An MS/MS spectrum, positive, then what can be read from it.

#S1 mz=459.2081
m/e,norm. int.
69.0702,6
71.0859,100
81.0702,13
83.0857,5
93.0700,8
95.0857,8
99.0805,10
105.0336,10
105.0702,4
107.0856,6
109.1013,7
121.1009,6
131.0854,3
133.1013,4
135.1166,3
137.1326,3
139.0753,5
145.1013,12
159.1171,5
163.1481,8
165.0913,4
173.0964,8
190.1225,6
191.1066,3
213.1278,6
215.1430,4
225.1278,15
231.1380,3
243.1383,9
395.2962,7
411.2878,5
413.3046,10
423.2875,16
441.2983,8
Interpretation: Tentative formulas, best first: C18H35O13+ (score 0.44, explains 77%). Small ions: 163.1481 C12H19+, 145.1013 C11H13+, 109.1013 C8H13+, 107.0856 C8H11+, 99.0805 C6H11O+, 95.0857 C7H11+, 93.0700 C7H9+, 83.0857 C6H11+, 81.0702 C6H9+, 71.0859 C5H11+, 69.0702 C5H9+. RT 321 s.

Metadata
Source given for the study: environmental samples
Acquired on: Q Exactive
Preparation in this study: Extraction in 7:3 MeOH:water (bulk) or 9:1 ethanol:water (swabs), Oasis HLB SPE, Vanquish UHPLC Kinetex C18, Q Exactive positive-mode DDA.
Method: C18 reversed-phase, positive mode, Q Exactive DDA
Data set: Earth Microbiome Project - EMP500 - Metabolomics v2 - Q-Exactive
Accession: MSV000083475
